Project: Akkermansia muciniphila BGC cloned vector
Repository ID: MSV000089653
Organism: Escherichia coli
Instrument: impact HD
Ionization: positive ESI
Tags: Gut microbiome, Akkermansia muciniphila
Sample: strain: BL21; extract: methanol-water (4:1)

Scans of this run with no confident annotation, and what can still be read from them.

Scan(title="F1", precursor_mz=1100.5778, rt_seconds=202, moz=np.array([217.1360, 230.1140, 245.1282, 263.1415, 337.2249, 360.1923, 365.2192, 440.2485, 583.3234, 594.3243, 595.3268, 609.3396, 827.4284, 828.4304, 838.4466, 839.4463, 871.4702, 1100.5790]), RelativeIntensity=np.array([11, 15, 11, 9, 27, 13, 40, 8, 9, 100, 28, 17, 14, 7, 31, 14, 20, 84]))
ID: Ion formula C55H78N11O13+; adduct and structure open. Class: Carboxylic acids and derivatives.
Peaks:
- 230.1140 C9H16N3O4+
- 245.1282 C12H15N5O+•
- 337.2249 C17H29N4O3+
- 360.1923 C19H26N3O4+
- 440.2485 C15H34N7O8+
- 1100.5790 C55H78N11O13+ (precursor)

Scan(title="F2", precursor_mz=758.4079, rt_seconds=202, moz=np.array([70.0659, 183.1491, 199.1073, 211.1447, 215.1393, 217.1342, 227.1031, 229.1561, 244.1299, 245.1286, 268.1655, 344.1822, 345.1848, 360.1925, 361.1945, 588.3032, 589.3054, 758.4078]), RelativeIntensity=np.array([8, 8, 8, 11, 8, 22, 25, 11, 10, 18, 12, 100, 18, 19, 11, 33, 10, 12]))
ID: Ion C37H56N7O10+, likely [M+H]+ of C37H55N7O10; structure open. Class: Carboxylic acids and derivatives.
Peaks:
- 70.0659 C4H8N+
- 183.1491 C10H19N2O+
- 211.1447 C11H19N2O2+
- 215.1393 C10H19N2O3+
- 217.1342 C13H17N2O+
- 227.1031 C10H15N2O4+
- 229.1561 C11H21N2O3+
- 244.1299 C10H18N3O4+
- 245.1286 C14H17N2O2+
- 344.1822 C15H26N3O6+
- 360.1925 C19H26N3O4+
- 361.1945 C11H29N4O9+
- 758.4078 C37H56N7O10+ (precursor)
Ranked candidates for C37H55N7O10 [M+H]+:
- CC(NC(=O)C(N)C(C)C)C(=O)N1CCCC1C(=O)NC(Cc1ccccc1)C(=O)N1CCCC1C(=O)NC(CCC(=O)O)C(=O)NC(C(=O)O)C(C)C (in silico), p=0.22
- none of these, p=0.78

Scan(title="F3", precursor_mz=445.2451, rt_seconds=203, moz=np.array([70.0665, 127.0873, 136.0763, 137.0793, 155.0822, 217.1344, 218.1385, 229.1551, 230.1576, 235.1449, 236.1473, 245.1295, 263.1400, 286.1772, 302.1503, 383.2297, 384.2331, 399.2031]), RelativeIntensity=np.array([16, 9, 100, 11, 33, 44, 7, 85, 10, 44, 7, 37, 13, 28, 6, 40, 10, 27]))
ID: Neutral losses: C2H6O to 399.2031. By mass alone: 155.0822 C7H11N2O2+, 136.0763 C8H10NO+, 127.0873 C6H11N2O+. Possible markers: 136.0763 (tyrosine immonium). Candidate ion formulas, none certain: C23H33N4O5+, score 0.21. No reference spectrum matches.

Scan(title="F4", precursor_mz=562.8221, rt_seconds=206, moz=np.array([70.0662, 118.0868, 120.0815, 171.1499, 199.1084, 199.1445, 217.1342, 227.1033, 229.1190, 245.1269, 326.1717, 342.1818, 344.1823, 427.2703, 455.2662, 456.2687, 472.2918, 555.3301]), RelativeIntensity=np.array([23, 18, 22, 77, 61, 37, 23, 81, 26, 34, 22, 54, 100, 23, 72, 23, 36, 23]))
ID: By mass alone: 171.1499 C9H19N2O+, 120.0815 C8H10N+, 118.0868 C5H12NO2+. Possible markers: 120.0815 (phenylalanine immonium). No formula scored well. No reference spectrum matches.

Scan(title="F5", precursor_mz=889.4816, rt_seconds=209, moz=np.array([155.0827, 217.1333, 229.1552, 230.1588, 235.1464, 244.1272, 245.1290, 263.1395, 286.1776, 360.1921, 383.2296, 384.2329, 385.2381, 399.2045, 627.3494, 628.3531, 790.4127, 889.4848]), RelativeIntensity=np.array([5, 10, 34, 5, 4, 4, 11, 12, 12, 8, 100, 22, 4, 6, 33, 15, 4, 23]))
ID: [M+H]+ of C46H64N8O10; a weak lead is CCC(C)C(NC(=O)C1CCCN1C(=O)CNC(=O)C1CCCN1C(=O)C(Cc1ccccc1)NC(=O)C1CCCN1C(=O)C(Cc1ccc(O)cc1)NC(=O)C(N)C(C)C)C(=O)O or something close to it. Class: Carboxylic acids and derivatives.
Peaks:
- 155.0827 C7H11N2O2+
- 217.1333 C11H15N5+•
- 229.1552 C11H21N2O3+
- 244.1272 C5H18N5O6+
- 245.1290 C14H17N2O2+
- 263.1395 C14H19N2O3+
- 360.1921 C19H26N3O4+
- 889.4848 C46H65N8O10+ (precursor)
Ranked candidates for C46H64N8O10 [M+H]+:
- CCC(C)C(NC(=O)C1CCCN1C(=O)CNC(=O)C1CCCN1C(=O)C(Cc1ccccc1)NC(=O)C1CCCN1C(=O)C(Cc1ccc(O)cc1)NC(=O)C(N)C(C)C)C(=O)O, p=0.38
- none of these, p=0.62

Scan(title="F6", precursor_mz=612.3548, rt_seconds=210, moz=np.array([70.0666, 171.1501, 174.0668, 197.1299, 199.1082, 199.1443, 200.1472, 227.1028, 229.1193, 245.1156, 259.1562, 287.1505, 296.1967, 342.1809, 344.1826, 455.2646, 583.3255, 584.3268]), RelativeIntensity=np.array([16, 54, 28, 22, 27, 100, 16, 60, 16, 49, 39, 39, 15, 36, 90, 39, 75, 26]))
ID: By mass alone: 171.1501 C9H19N2O+. No formula scored well. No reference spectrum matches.

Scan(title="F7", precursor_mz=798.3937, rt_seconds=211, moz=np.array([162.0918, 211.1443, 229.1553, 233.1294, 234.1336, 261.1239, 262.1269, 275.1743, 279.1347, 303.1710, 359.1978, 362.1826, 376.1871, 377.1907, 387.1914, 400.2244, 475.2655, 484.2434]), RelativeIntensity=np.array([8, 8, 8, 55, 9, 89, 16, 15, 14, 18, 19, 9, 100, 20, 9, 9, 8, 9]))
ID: Ion C40H56N5O12+, likely [M+H]+ of C40H55N5O12; structure open.
Peaks:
- 162.0918 C10H12NO+
- 211.1443 C11H19N2O2+
- 229.1553 C11H21N2O3+
- 233.1294 C13H17N2O2+
- 261.1239 C14H17N2O3+
- 279.1347 C14H19N2O4+
- 303.1710 C17H23N2O3+
- 359.1978 C20H27N2O4+
- 376.1871 C19H26N3O5+
- 400.2244 C22H30N3O4+
Ranked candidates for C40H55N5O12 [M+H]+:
- CC(C)CC(NC(=O)C(Cc1ccccc1)NCC(=O)C(O)C(O)C(O)CO)C(=O)N1CCCC1C(=O)NC(Cc1ccc(O)cc1)C(=O)N1CCCC1C(=O)O (in silico), p=0.11
- none of these, p=0.89

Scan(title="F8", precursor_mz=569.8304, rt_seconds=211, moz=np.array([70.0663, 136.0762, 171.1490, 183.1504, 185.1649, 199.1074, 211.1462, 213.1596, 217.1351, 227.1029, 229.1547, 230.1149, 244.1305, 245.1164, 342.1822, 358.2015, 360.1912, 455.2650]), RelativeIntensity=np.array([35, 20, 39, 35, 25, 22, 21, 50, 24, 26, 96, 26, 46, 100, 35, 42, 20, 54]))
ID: By mass alone: 136.0762 C8H10NO+. Possible markers: 136.0762 (tyrosine immonium). No formula scored well. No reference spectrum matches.

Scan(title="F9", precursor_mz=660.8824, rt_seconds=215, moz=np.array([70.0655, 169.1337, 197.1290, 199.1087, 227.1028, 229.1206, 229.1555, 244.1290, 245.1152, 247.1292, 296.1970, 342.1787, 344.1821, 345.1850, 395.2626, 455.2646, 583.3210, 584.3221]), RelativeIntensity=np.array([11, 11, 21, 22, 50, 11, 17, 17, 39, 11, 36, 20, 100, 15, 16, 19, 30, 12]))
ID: By mass alone: 70.0655 C4H8N+. No formula scored well. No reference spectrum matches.

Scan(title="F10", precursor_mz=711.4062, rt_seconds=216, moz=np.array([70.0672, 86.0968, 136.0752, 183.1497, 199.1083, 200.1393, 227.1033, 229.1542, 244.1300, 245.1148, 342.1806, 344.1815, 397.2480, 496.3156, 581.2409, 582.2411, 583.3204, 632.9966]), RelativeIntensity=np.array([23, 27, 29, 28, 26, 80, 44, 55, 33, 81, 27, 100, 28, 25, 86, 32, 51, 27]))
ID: By mass alone: 86.0968 C5H12N+. Possible markers: 86.0968 (leucine or isoleucine immonium). No formula scored well. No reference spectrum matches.

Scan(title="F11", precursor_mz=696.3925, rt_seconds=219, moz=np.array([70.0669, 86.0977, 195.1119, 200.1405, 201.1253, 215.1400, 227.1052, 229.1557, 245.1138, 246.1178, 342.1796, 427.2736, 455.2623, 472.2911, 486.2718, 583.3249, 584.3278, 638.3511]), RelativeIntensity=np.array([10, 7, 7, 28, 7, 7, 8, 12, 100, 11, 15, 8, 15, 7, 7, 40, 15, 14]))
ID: Ion C32H54N7O10+, likely [M+H]+ of C32H53N7O10; structure open. This scan alone may not settle the call.
Peaks:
- 86.0977 C5H12N+
- 200.1405 C9H18N3O2+
- 215.1400 C10H19N2O3+
- 227.1052 C11H11N6+
- 229.1557 C11H21N2O3+
- 245.1138 C10H17N2O5+
- 342.1796 C14H24N5O5+
- 638.3511 C29H48N7O9+

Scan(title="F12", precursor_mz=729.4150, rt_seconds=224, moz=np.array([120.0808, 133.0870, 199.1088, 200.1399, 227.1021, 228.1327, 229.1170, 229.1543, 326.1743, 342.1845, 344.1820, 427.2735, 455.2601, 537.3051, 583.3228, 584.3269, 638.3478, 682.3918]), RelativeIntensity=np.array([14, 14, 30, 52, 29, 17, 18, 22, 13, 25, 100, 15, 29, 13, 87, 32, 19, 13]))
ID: By mass alone: 133.0870 C6H13O3+, 120.0808 C8H10N+. No formula scored well. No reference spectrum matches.

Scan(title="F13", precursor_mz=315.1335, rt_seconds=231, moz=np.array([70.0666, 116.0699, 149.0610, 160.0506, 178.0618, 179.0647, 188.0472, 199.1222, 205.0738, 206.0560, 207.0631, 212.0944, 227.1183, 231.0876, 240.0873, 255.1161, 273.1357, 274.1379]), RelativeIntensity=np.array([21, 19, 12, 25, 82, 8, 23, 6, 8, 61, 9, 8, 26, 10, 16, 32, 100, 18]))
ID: Ion formula C17H19N2O4+; adduct and structure open. This scan alone may not settle the call.

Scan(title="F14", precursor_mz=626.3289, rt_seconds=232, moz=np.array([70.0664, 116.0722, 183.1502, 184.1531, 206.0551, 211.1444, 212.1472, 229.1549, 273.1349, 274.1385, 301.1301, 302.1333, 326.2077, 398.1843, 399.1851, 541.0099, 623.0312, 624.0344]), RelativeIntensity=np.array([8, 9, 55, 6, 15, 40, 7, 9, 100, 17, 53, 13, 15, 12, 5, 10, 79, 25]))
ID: Ion C31H44N7O7+, likely [M+H]+ of C31H43N7O7; structure open.
Peaks:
- 183.1502 C10H19N2O+
- 206.0551 C7H6N6O2+•
- 211.1444 C11H19N2O2+
- 229.1549 C11H21N2O3+
- 326.2077 C16H28N3O4+
- 398.1843 C20H24N5O4+

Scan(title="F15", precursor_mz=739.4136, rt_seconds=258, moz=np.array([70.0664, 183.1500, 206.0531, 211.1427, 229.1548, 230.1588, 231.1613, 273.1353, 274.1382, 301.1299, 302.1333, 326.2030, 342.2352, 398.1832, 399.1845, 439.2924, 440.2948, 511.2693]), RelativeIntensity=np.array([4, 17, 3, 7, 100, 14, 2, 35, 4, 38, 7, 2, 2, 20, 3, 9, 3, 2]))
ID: Ion C37H55N8O8+, likely [M+H]+ of C37H54N8O8; structure open. Class: Carboxylic acids and derivatives.
Peaks:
- 183.1500 C10H19N2O+
- 229.1548 C11H21N2O3+
- 439.2924 C22H39N4O5+
